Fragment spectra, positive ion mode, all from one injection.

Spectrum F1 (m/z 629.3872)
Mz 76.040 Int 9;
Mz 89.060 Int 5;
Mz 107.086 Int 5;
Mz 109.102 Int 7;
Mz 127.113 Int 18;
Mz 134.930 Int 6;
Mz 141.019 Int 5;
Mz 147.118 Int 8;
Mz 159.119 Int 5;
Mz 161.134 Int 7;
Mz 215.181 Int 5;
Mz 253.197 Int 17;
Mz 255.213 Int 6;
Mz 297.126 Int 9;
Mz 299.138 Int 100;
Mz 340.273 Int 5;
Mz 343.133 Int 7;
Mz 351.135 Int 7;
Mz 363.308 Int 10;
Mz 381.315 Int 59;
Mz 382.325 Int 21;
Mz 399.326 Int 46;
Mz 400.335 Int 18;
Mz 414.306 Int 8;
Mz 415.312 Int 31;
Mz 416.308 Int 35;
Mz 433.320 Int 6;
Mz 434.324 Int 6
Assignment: The ion is C33H57O11+. This scan alone may not settle the call. RT 3.9 min.

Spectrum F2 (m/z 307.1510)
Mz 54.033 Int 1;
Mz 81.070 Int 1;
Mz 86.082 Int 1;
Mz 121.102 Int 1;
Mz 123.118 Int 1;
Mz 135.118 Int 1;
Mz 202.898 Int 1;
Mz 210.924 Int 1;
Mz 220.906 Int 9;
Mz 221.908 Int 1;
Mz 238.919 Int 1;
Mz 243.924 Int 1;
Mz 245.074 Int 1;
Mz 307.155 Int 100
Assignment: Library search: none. Formula: undetermined. Low-mass fragments fit 123.118 C9H15+, 81.070 C6H9+, 54.033 C3H4N+. RT 4.2 min.

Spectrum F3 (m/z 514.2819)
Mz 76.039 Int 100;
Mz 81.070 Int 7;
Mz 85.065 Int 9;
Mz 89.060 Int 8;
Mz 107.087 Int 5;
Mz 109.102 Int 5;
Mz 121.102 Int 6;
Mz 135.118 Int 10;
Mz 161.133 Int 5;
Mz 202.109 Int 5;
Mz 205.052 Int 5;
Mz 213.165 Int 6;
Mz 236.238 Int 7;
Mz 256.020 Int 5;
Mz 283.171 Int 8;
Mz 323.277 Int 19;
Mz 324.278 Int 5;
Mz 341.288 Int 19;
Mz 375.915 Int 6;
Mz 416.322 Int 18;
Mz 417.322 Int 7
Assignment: Likely Sulfoglycolithocholic acid, CC(CCC(=O)NCC(=O)O)C1CCC2C3CCC4CC(OS(=O)(=O)O)CCC4(C)C3CCC12C (C26H43NO7S, [M+H]+). Class: Steroids and steroid derivatives. RT 4.2 min.
Annotated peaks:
341.288: C21H41OS+ loss of C5H3NO6
323.277: C21H39S+ loss of C5H5NO7
283.171: C16H27O2S+
236.238: C16H30N+
205.052: C8H13O4S+
161.133: C12H17+
109.102: C8H13+
85.065: C5H9O+
81.070: C6H9+
76.039: C2H6NO2+
Candidates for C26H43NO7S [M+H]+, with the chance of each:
Sulfoglycolithocholic acid, CC(CCC(=O)NCC(=O)O)C1CCC2C3CCC4CC(OS(=O)(=O)O)CCC4(C)C3CCC12C, p=0.90
other, p=0.10

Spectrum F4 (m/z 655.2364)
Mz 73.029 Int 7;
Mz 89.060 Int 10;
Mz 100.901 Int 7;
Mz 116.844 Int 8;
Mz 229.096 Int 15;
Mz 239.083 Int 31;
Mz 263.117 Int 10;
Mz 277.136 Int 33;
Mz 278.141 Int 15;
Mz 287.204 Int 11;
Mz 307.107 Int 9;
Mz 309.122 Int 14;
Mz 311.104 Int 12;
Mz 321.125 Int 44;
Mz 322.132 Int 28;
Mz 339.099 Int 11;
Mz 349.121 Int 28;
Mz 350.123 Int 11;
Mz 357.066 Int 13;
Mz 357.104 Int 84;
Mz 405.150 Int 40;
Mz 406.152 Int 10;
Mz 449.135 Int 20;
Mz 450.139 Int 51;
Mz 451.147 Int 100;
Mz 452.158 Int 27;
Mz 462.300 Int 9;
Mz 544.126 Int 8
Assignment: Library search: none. Formula: undetermined. Mass differences fit C8H13NO5 to 452.158. Low-mass fragments fit 89.060 C4H9O2+, 73.029 C3H5O2+. RT 4.3 min.

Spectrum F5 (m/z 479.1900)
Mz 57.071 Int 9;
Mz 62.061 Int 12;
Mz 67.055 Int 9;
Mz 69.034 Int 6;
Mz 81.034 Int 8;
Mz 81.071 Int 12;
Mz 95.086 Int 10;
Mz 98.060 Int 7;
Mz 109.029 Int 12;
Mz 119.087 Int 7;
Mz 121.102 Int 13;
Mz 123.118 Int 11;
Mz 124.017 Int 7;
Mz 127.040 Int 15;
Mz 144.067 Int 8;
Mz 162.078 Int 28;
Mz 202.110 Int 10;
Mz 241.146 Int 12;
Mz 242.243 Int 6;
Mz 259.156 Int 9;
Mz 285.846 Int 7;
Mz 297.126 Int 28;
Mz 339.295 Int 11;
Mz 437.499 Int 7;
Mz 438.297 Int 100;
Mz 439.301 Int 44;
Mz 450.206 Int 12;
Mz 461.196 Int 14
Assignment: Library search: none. Formula: undetermined. Low-mass fragments fit 123.118 C9H15+, 109.029 C6H5O2+, 98.060 C5H8NO+, 95.086 C7H11+, 81.071 C6H9+, 81.034 C5H5O+, 69.034 C4H5O+, 67.055 C5H7+, 62.061 C2H8NO+, 57.071 C4H9+. RT 4.4 min.

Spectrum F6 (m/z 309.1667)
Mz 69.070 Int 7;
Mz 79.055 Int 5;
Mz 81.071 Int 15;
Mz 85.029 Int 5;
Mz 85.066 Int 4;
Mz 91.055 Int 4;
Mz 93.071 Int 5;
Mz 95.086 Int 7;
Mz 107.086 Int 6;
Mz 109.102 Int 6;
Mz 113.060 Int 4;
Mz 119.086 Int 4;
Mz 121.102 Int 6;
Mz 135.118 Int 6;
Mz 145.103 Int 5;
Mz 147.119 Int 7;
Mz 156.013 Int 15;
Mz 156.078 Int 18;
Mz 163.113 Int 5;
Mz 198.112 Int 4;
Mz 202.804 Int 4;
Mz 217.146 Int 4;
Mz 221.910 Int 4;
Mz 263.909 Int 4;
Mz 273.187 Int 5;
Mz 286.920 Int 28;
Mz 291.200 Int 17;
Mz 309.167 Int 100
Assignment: Tentative composition C15H26NaO5+. Another ion of the same compound would help confirm this. RT 4.4 min.

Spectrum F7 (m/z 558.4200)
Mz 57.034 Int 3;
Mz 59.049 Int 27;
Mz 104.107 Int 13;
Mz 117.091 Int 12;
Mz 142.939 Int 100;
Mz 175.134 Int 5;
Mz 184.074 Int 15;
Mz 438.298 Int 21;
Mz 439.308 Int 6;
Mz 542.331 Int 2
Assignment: The ion is C27H60NO10+. This scan alone may not settle the call. Much of the strong signal is not assigned to this ion. RT 4.4 min.

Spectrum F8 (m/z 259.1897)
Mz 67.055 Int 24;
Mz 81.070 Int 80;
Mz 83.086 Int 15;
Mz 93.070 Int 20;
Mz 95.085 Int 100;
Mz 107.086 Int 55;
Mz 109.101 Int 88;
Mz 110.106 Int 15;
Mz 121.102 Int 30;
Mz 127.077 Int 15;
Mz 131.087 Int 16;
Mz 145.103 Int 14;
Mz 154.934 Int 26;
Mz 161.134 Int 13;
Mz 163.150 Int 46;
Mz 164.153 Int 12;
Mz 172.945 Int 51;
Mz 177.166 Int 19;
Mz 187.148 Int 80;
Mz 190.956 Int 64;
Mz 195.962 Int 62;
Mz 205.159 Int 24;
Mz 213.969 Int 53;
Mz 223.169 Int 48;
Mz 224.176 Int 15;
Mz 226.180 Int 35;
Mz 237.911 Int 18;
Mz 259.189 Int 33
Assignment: Ion C14H27O4+, likely [M+H]+ of C14H26O4; structure open. RT 4.4 min.
Annotated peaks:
259.189: precursor
223.169: C14H23O2+ loss of 2 H2O
205.159: C14H21O+ loss of 3 H2O
187.148: C14H19+ loss of H8O4
121.102: C9H13+ loss of C5H14O4
109.101: C8H13+ loss of C6H14O4
107.086: C8H11+ loss of C6H16O4
95.085: C7H11+ loss of C7H16O4
93.070: C7H9+ loss of C7H18O4
83.086: C6H11+ loss of C8H16O4
81.070: C6H9+ loss of C8H18O4
67.055: C5H7+ loss of C9H20O4

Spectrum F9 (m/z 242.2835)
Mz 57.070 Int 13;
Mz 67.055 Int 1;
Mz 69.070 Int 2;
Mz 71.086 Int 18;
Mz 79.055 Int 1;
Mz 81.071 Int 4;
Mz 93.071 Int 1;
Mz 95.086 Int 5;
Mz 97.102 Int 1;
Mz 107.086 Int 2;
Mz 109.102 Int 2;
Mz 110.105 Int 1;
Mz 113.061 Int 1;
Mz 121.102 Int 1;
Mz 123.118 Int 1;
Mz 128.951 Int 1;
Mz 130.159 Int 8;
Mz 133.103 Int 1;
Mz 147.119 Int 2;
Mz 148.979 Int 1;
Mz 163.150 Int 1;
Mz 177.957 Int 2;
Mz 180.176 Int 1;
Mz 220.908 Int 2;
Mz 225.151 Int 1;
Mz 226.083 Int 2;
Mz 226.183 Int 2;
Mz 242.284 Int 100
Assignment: The ion is C16H36N+. This scan alone may not settle the call. RT 4.4 min.
Annotated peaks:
242.284: precursor
130.159: C8H20N+ loss of C8H16
97.102: C7H13+ loss of C9H23N
71.086: C5H11+ loss of C11H25N
69.070: C5H9+ loss of C11H27N
57.070: C4H9+ loss of C12H27N

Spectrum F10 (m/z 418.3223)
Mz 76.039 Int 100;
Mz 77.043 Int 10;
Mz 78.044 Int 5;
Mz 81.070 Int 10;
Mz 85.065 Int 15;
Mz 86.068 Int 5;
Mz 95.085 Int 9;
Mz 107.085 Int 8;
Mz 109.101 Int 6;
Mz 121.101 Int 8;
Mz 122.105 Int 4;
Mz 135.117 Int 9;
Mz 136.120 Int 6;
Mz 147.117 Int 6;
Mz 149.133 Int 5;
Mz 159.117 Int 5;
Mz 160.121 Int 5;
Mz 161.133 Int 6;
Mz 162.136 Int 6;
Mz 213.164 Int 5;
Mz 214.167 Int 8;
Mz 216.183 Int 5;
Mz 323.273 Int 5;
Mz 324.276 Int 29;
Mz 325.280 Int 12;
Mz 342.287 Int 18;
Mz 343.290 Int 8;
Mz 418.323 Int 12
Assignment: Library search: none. Formula: undetermined. Low-mass fragments fit 161.133 C12H17+, 149.133 C11H17+, 147.117 C11H15+, 135.117 C10H15+, 121.101 C9H13+, 109.101 C8H13+, 107.085 C8H11+, 95.085 C7H11+, 81.070 C6H9+, 76.039 C2H6NO2+. RT 4.4 min.

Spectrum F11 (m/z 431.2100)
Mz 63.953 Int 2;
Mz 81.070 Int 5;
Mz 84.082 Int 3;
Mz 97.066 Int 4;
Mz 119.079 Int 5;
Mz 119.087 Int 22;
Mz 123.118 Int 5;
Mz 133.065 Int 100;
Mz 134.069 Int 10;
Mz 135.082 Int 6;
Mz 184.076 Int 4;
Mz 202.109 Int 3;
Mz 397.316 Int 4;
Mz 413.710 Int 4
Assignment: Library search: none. Formula: undetermined. Low-mass fragments fit 123.118 C9H15+, 81.070 C6H9+. RT 4.6 min.

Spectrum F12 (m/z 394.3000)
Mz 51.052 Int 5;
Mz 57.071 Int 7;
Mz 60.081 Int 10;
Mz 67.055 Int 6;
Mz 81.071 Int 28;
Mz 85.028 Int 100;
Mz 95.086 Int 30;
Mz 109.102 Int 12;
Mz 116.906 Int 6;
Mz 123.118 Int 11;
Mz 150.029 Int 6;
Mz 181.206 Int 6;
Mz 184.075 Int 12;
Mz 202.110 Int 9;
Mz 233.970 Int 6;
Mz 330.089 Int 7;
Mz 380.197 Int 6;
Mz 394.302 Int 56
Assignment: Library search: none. Formula: undetermined. Low-mass fragments fit 109.102 C8H13+, 95.086 C7H11+, 85.028 C4H5O2+, 81.071 C6H9+, 67.055 C5H7+, 60.081 C3H10N+, 57.071 C4H9+. Possible markers: 85.028 (the acylcarnitine marker). RT 4.6 min.

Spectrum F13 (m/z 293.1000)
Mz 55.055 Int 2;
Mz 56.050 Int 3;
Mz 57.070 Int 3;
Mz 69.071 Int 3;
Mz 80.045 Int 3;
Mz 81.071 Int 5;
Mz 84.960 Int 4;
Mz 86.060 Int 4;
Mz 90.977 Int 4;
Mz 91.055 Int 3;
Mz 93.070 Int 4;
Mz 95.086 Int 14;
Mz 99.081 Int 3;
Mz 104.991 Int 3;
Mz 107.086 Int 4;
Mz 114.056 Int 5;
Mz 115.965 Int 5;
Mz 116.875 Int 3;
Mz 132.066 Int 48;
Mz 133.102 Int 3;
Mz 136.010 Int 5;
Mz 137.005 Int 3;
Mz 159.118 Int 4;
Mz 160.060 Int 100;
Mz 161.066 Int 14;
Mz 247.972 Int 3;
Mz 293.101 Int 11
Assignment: Likely EDTA, O=C(O)CN(CCN(CC(=O)O)CC(=O)O)CC(=O)O (C10H16N2O8, [M+H]+). Class: Carboxylic acids and derivatives. RT 4.6 min.
Annotated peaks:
160.060: C6H10NO4+ loss of C4H7NO4
132.066: C5H10NO3+ loss of C5H7NO5
114.056: C5H8NO2+ loss of C5H9NO6
95.086: C7H11+ loss of C3H6N2O8
81.071: C6H9+
Candidates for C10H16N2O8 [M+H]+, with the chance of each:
EDTA, O=C(O)CN(CCN(CC(=O)O)CC(=O)O)CC(=O)O, p=0.71
other, p=0.29

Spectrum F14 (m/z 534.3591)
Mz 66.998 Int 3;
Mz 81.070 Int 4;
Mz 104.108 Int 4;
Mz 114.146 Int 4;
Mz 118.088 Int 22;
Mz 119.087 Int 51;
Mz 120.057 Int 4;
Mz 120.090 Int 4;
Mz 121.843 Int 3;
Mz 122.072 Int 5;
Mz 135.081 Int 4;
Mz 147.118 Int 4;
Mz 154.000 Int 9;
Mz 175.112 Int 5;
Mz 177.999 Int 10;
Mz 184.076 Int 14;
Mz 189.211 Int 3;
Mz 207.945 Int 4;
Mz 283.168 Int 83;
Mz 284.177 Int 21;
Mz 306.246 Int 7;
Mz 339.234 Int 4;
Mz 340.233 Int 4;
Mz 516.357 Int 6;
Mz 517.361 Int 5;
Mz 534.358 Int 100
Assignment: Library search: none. Formula: undetermined. Low-mass fragments fit 104.108 C5H14NO+, 81.070 C6H9+. RT 4.8 min.

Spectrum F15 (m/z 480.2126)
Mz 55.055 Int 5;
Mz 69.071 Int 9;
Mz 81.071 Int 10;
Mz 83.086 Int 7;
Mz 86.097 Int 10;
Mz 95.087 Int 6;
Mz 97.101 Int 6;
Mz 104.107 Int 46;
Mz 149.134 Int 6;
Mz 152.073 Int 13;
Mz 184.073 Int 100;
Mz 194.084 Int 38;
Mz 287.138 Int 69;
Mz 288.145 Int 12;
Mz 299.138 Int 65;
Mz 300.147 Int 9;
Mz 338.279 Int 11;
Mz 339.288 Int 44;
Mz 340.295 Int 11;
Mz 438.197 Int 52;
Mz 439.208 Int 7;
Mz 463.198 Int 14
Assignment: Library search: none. Formula: undetermined. Low-mass fragments fit 104.107 C5H14NO+, 97.101 C7H13+, 86.097 C5H12N+, 83.086 C6H11+, 81.071 C6H9+, 69.071 C5H9+. Possible markers: 104.107 (choline). RT 4.8 min.

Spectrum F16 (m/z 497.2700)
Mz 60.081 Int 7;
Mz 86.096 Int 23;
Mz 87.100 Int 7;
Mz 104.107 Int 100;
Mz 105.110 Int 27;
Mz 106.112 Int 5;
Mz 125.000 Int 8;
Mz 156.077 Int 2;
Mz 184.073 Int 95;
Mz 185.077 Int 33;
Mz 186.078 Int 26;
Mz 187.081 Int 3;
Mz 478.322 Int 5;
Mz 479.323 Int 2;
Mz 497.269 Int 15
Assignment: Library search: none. Formula: undetermined. Low-mass fragments fit 104.107 C5H14NO+, 86.096 C5H12N+, 60.081 C3H10N+. Possible markers: 104.107 (choline). RT 4.9 min.

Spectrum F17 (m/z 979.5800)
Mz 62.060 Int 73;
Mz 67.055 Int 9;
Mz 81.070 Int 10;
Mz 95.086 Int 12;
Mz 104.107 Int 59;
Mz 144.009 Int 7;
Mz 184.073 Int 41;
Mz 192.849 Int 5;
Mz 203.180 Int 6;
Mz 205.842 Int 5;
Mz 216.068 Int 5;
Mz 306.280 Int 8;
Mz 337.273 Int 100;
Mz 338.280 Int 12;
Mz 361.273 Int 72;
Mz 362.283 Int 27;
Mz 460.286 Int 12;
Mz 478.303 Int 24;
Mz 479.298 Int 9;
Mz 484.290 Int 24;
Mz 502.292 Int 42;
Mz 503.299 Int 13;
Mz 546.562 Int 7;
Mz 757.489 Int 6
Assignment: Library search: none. Formula: undetermined. Low-mass fragments fit 104.107 C5H14NO+, 95.086 C7H11+, 81.070 C6H9+, 67.055 C5H7+, 62.060 C2H8NO+. Possible markers: 104.107 (choline). RT 5.0 min.

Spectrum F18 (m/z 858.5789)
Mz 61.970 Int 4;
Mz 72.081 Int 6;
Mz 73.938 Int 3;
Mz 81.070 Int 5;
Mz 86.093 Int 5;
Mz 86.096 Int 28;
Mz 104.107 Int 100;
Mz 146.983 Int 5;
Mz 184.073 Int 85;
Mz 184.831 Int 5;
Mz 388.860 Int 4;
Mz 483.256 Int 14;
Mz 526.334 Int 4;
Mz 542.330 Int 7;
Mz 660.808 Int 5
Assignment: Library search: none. Formula: undetermined. Low-mass fragments fit 104.107 C5H14NO+, 86.096 C5H12N+, 72.081 C4H10N+. Possible markers: 104.107 (choline). RT 5.0 min.

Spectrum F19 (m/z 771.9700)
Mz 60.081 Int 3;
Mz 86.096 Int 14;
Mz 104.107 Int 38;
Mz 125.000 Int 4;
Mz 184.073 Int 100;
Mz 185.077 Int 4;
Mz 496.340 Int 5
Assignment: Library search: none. Formula: undetermined. Low-mass fragments fit 104.107 C5H14NO+, 86.096 C5H12N+. Possible markers: 104.107 (choline). RT 5.1 min.

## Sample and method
Organism: Homo sapiens
MS platform: Q Exactive
Preparation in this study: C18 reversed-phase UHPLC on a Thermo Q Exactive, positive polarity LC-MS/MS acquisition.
Method: C18 RP-UHPLC, positive mode, Q Exactive
Material: blood plasma
Title: ONR HumanStudy
Accession: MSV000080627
